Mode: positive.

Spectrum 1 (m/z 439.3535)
79.054:29 84.081:354[C5H10N+] 107.089:45 109.100:38 112.075:59[C6H10NO+] 113.070:39 121.099:40 123.044:39 129.101:288[C6H13N2O+] 130.085:306[C6H12NO2+] 144.079:36 147.112:164[C6H15N2O2+] 148.120:33 156.067:32 158.083:97 175.107:999[C7H15N2O3+] 176.111:96 181.084:29 247.244:43 411.358:31 436.234:34 437.251:33
Best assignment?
A weak lead: FA 18:1 amide of n-epsilon-formyl-l-lysine, C25H46N2O4, [M+H]+. (p = 0.50). RT 8.0 min.

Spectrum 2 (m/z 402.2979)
93.069:34 103.054:28 121.064:999[C8H9O+] 122.067:88 138.091:118[C8H12NO+] 402.298:184[C23H41NNaO3+ (precursor)]
What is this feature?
A weak lead: FA 18:2 amide of valine, C23H41NO3, [M+Na]+. This ion alone may not settle the call. (p = 0.54). RT 8.8 min.

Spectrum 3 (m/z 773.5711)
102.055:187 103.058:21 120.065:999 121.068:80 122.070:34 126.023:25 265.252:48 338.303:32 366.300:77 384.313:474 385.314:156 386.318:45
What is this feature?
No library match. Formula: undetermined. Low-mass fragments fit 120.065 C4H10NO3+, 102.055 C4H8NO2+. RT 8.1 min.

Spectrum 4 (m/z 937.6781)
130.065:38 146.061:22 159.092:356[C10H11N2+] 160.095:33 187.086:21 188.071:735[C11H10NO2+] 189.074:81 205.097:999[C11H13N2O2+] 206.100:106 423.339:135 424.337:40[C20H46N3O6+] 451.332:43[C29H43N2O2+] 469.343:485 470.345:144
Which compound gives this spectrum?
C58H89N4O6+; most likely C29H44N2O3 as [2M+H]+. No structure assigned. This ion alone may not settle the call. (p = 0.87). RT 8.8 min.

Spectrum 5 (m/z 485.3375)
94.065:49[C6H8N+] 97.101:35 109.102:67 121.100:52 123.040:61[C2H7N2O4+] 130.065:270[C9H8N+] 131.067:31 132.043:76[C8H6NO+] 132.081:28 142.065:49[C10H8N+] 147.114:29 148.075:49[C9H10NO+] 149.005:91 157.075:605[C10H9N2+] 158.060:594[C10H8NO+] 159.063:62 159.091:401[C10H11N2+] 160.096:59 166.031:48 175.087:957[C10H11N2O+] 176.087:63 181.084:42 185.075:31 186.053:56 193.079:30 197.082:58 201.101:35 203.081:999[C11H11N2O2+] 204.080:148[C15H10N+] 208.043:685 221.093:340 222.098:28 225.069:285 322.310:267[C21H40NO+] 323.312:92 482.380:33
Which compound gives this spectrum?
Best ion formula, uncertain: C29H45N2O4+. (p = 0.50). RT 8.6 min.

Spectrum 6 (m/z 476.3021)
83.086:56[C6H11+] 93.070:57[C7H9+] 95.087:88 97.062:62 107.083:49 109.100:57[C8H13+] 121.100:66[C9H13+] 123.079:64 135.117:98[C10H15+] 138.057:70 139.039:999[C7H7O3+] 140.043:51 148.039:337[C8H6NO2+] 149.019:56 149.079:63 150.055:49[C8H8NO2+] 151.041:85 166.050:525[C8H8NO3+] 166.095:64 177.023:77 194.046:463 195.030:856 196.032:102 212.056:609[C9H10NO5+] 213.055:63[C13H9O3+] 452.241:106 473.347:272 474.354:154
What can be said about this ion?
Best ion formula, uncertain: C27H42NO6+. (p = 0.80). RT 8.1 min.

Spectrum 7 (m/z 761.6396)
116.070:642[C5H10NO2+] 117.073:35 118.086:573[C5H12NO2+] 119.089:28 247.243:24 265.253:41[C18H33O+] 334.311:26 336.326:76[C22H42NO+] 364.322:39 380.317:999[C23H42NO3+] 381.320:258 382.332:418[C23H44NO3+] 383.335:82
Annotation?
Best ion formula, uncertain: C44H86N2NaO6+. This ion alone may not settle the call. (p = 0.83). RT 8.8 min.

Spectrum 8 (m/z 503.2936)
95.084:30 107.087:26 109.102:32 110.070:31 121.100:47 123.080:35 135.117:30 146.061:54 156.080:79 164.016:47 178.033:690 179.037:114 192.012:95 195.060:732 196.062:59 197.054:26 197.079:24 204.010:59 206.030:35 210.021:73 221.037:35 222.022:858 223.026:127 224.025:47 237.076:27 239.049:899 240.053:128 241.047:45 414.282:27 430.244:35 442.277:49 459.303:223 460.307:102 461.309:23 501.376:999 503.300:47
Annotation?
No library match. Formula: undetermined. Neutral losses: CO2 to 459.303. Low-mass fragments fit 156.080 C11H10N+. RT 8.6 min.

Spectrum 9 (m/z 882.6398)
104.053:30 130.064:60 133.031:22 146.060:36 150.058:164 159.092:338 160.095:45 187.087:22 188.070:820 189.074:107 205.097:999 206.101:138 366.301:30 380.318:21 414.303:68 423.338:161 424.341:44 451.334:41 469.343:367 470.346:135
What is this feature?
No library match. Formula: undetermined. Low-mass fragments fit 159.092 C10H11N2+, 130.064 C9H8N+. RT 8.7 min.

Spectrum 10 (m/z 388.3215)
93.072:40 121.064:999[C8H9O+] 122.069:152 126.021:36 138.091:103[C8H12NO+] 139.096:33 388.318:61[C25H42NO2+ (precursor)]
What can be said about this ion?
C25H42NO2+; most likely C25H41NO2 as [M+H]+. No structure assigned. (p = 0.83). RT 8.6 min.

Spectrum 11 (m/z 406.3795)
95.085:20 98.096:32 109.101:27 121.100:21 125.107:999[C7H13N2+] 126.109:71 135.117:22 142.134:37 265.253:26 336.326:724[C22H42NO+ loss of C3H6N2] 337.329:192 406.378:395[C25H48N3O+ (precursor)]
What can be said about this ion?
Best ion formula, uncertain: C25H48N3O+. (p = 0.87). RT 8.6 min.

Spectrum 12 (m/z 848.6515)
116.070:427[C5H10NO2+] 117.073:26 130.065:22 159.092:201[C10H11N2+] 160.095:22 188.071:443[C11H10NO2+] 189.074:57 205.097:570[C11H13N2O2+] 206.101:68 334.311:22 380.316:999[C23H42NO3+] 381.320:261 382.324:35 423.338:83[C28H43N2O+] 424.342:25 451.332:23 469.343:257 470.346:79
What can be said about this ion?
Best ion formula, uncertain: C52H86N3O6+. This ion alone may not settle the call. (p = 0.67). RT 8.8 min.

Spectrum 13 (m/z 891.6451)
136.075:323[C8H10NO+] 137.079:27 165.054:174[C9H9O3+] 182.081:999[C9H12NO3+] 183.084:100 400.321:41[C26H42NO2+] 446.326:287[C27H44NO4+] 447.330:82
Which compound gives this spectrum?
A weak lead: FA 18:1 amide of tyrosine, C27H43NO4, [2M+H]+. This ion alone may not settle the call. (p = 0.51). RT 8.3 min.

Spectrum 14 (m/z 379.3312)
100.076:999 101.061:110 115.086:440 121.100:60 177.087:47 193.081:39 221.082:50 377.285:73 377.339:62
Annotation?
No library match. Formula candidates: C23H43N2O2+ 0.21. Low-mass fragments fit 115.086 C5H11N2O+, 100.076 C5H10NO+. RT 8.4 min.

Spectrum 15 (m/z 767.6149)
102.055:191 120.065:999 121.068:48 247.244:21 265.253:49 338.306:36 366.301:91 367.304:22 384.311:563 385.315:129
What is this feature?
Possibly a dimer of the ion at 384.311. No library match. Formula: undetermined. Low-mass fragments fit 120.065 C4H10NO3+, 102.055 C4H8NO2+. RT 8.1 min.

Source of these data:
Mass spectrometer: maXis
Method: LC-MS/MS positive mode, maXis Q-ToF
Run type: standard
Material: synthetic N-acyl amide mixture from C18:1 fatty acid
Study: Synthetic mixtures of acyl amides
